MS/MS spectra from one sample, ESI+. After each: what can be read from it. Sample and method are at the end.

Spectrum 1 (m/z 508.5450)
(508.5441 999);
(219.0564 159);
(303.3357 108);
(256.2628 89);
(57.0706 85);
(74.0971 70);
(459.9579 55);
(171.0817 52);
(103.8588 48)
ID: Tentative composition C34H70NO+. It comes off at 7.0 min.

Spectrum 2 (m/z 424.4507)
(424.4505 999) "C28H58NO+ (precursor)";
(228.2319 264) "C14H30NO+ (loss of C14H28)";
(57.0705 250) "C4H9+";
(71.0861 141) "C5H11+";
(85.1016 71) "C6H13+";
(69.0705 42) "C5H9+";
(84.0812 36) "C5H10N+";
(70.0657 34) "C4H8N+";
(55.0549 31) "C4H7+";
(83.0861 27) "C6H11+";
(60.0450 26) "C2H6NO+";
(97.1015 19) "C7H13+";
(210.2214 13) "C14H28N+";
(95.0860 12) "C7H11+";
(81.0702 12) "C6H9+";
(67.0548 11) "C5H7+";
(106.1083 10);
(242.2465 10)
ID: C28H58NO+; most likely C28H57NO as [M+H]+. No structure assigned. Confidence 0.86. It comes off at 7.7 min.
Candidates for C28H57NO [M+H]+, with the chance of each: N-tetradecyltetradecan-1-imine oxide, CCCCCCCCCCCCCC=[N+]([O-])CCCCCCCCCCCCCC 18% | other 82%

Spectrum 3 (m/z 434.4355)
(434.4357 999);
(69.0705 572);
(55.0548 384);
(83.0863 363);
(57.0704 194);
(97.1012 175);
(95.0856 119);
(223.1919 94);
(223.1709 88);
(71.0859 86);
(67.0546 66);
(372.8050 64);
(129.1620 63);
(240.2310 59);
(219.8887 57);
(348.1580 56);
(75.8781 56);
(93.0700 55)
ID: Small ions: 97.1012 C7H13+, 95.0856 C7H11+, 93.0700 C7H9+, 71.0859 C5H11+, 67.0546 C5H7+. It comes off at 6.9 min.

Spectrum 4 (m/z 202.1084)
(161.0820 999) "C8H9N4+ (loss of C2H3N)";
(202.1076 315) "C10H12N5+ (precursor)";
(120.0564 232) "C6H6N3+ (loss of C4H6N2)";
(73.0290 212);
(179.0922 135);
(134.0713 84) "C7H8N3+ (loss of C3H4N2)";
(93.0449 81) "C5H5N2+ (loss of C5H7N3)";
(58.0657 69) "C3H8N+ (loss of C7H4N4)";
(121.0639 64);
(130.0867 56);
(79.0292 48) "C4H3N2+ (loss of C6H9N3)";
(119.0609 44) "C7H7N2+ (loss of C3H5N3)";
(57.0703 44) "C4H9+ (loss of C6H3N5)";
(92.0498 41) "C6H6N+ (loss of C4H6N4)";
(89.0507 37);
(68.0495 36);
(61.9299 35)
ID: Composition C10H12N5+; not identified further. A better scan would help confirm this. Confidence 0.97. It comes off at 7.5 min.

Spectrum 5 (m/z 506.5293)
(506.5297 999) "C34H68NO+ (precursor)";
(69.0705 306) "C5H9+";
(55.0549 239) "C4H7+";
(284.2935 186);
(83.0859 182) "C6H11+";
(219.0598 130);
(57.0704 122) "C4H9+";
(97.1012 90) "C7H13+";
(71.0858 74) "C5H11+";
(219.0933 54);
(223.1971 50);
(303.3340 47);
(70.0656 43) "C4H8N+";
(96.9619 42);
(230.0351 41);
(488.3242 38);
(217.2545 34);
(419.1980 34)
ID: Tentative composition C34H68NO+. A better scan would help confirm this. Confidence 0.78. It comes off at 6.8 min.
Candidates for C34H67NO [M+H]+, with the chance of each: N-[(Z)-octadec-9-enyl]hexadecanamide, CCCCCCCCC=CCCCCCCCCNC(=O)CCCCCCCCCCCCCCC 7% | N-hexadecyloctadec-9-enamide, CCCCCCCCC=CCCCCCCCC(=O)NCCCCCCCCCCCCCCCC 3% | other 90%

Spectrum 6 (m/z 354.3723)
(354.3723 999) "C23H48NO+ (precursor)";
(158.1537 403) "C9H20NO+ (loss of C14H28)";
(57.0705 321) "C4H9+";
(71.0861 189) "C5H11+";
(85.1016 95) "C6H13+";
(69.0704 65) "C5H9+";
(84.0812 44) "C5H10N+";
(83.0860 41) "C6H11+";
(70.0656 37) "C4H8N+";
(60.0450 34) "C2H6NO+";
(55.0549 34) "C4H7+";
(81.0705 17) "C6H9+";
(172.1690 17) "C10H22NO+ (loss of C13H26)";
(221.0900 15)
ID: C23H48NO+; most likely C23H47NO as [M+H]+. No structure assigned. Confidence 0.86. It comes off at 6.5 min.

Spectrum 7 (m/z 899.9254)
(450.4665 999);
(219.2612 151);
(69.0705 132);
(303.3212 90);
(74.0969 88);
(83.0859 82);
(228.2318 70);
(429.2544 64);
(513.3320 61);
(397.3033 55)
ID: The ion at 450.4665 would be the monomer if this is a proton-bound dimer. Small ions: 83.0859 C6H11+, 74.0969 C4H12N+. It comes off at 7.7 min.

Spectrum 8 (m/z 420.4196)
(420.4198 999) "C28H54NO+ (precursor)";
(69.0704 841) "C5H9+";
(55.0549 554) "C4H7+";
(83.0859 428) "C6H11+";
(57.0706 235) "C4H9+";
(97.1015 227) "C7H13+";
(81.0703 139) "C6H9+";
(71.0860 110) "C5H11+";
(95.0856 109) "C7H11+";
(223.1799 108);
(67.0548 98) "C5H7+";
(109.1013 73) "C8H13+";
(226.2173 65) "C14H28NO+ (loss of C14H26)";
(96.0813 57) "C6H10N+";
(79.0549 56) "C6H7+";
(85.1015 47) "C6H13+";
(110.0965 47) "C7H12N+";
(292.3024 46)
ID: Tentative composition C28H54NO+. Confidence 0.59. It comes off at 6.7 min.

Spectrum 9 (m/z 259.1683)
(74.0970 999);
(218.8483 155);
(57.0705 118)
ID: Small ions: 74.0970 C4H12N+. Tentative formulas, best first: C12H24ClN4+, score 0.08. It comes off at 6.6 min.

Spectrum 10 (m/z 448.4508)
(448.4508 999) "C30H58NO+ (precursor)";
(69.0704 567) "C5H9+";
(55.0548 388) "C4H7+";
(83.0860 337) "C6H11+";
(57.0705 180) "C4H9+";
(97.1015 151) "C7H13+";
(67.0548 109) "C5H7+";
(95.0858 92) "C7H11+";
(71.0860 80) "C5H11+";
(81.0702 79) "C6H9+";
(222.2237 62);
(96.0813 61) "C6H10N+";
(109.1015 57) "C8H13+";
(111.1169 56) "C8H15+";
(430.4391 46);
(82.0656 41) "C5H8N+";
(93.0703 30) "C7H9+";
(60.0451 29) "C2H6NO+"
ID: Tentative composition C30H58NO+. Confidence 0.68. It comes off at 7.2 min.

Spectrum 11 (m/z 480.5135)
(480.5135 999) "C32H66NO+ (precursor)";
(57.0705 248) "C4H9+";
(284.2945 169) "C18H38NO+ (loss of C14H28)";
(71.0861 129) "C5H11+";
(85.1016 76) "C6H13+";
(84.0811 42) "C5H10N+";
(69.0705 40) "C5H9+";
(55.0550 38) "C4H7+";
(256.2629 38) "C16H34NO+";
(70.0655 29) "C4H8N+";
(60.0449 29) "C2H6NO+";
(219.2345 25);
(97.1014 22) "C7H13+";
(83.0858 22) "C6H11+";
(228.2331 13) "C14H30NO+";
(266.2821 11);
(67.0550 11) "C5H7+";
(81.0703 10) "C6H9+"
ID: C32H66NO+; most likely C32H65NO as [M+H]+. No structure assigned. Confidence 0.86. It comes off at 6.6 min.

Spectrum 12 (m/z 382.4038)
(382.4034 999) "C25H52NO+ (precursor)";
(57.0705 381) "C4H9+";
(186.1847 248) "C11H24NO+ (loss of C14H28)";
(71.0858 173) "C5H11+";
(223.1868 123);
(85.1014 96) "C6H13+";
(69.0701 68) "C5H9+";
(55.0548 66) "C4H7+";
(83.0854 58) "C6H11+";
(154.8276 52);
(175.0099 48);
(144.0113 46);
(141.8813 45)
ID: C25H52NO+; most likely C25H51NO as [M+H]+. No structure assigned. Confidence 0.79. It comes off at 6.8 min.

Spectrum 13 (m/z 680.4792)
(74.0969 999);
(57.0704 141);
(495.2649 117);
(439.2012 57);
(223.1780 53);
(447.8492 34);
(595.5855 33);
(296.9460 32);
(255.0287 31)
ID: Small ions: 74.0969 C4H12N+, 57.0704 C4H9+. It comes off at 7.2 min.

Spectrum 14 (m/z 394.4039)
(394.4037 999) "C26H52NO+ (precursor)";
(69.0704 346) "C5H9+";
(55.0548 246) "C4H7+";
(83.0859 230) "C6H11+";
(57.0705 223) "C4H9+";
(200.2005 122) "C12H26NO+ (loss of C14H26)";
(71.0860 118) "C5H11+";
(97.1014 99) "C7H13+";
(172.1694 75) "C10H22NO+";
(95.0860 51) "C7H11+";
(67.0548 47) "C5H7+";
(81.0703 40) "C6H9+";
(60.0450 40) "C2H6NO+";
(84.0810 40) "C5H10N+";
(85.1014 33) "C6H13+";
(111.1170 27) "C8H15+";
(109.1012 25) "C8H13+";
(93.0703 24) "C7H9+"
ID: C26H52NO+; most likely C26H51NO as [M+H]+. No structure assigned. Confidence 0.74. It comes off at 6.7 min.

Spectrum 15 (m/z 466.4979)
(466.4973 999) "C31H64NO+ (precursor)";
(57.0705 257) "C4H9+";
(270.2789 149) "C17H36NO+ (loss of C14H28)";
(71.0861 135) "C5H11+";
(85.1013 91) "C6H13+";
(256.2630 52) "C16H34NO+";
(55.0548 43) "C4H7+";
(303.3379 38);
(340.8723 25);
(53.0025 24);
(71.9959 23)
ID: C31H64NO+; most likely C31H63NO as [M+H]+. No structure assigned. Confidence 0.84. It comes off at 7.6 min.

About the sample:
Source: Pseudomonas donghuensis
MS platform: Q Exactive HF
Strain: SVBP6
Genotype: wild type
Study: Pseudomonas donghuensis - fungistatic metabolite - Kinetic profile
Accession: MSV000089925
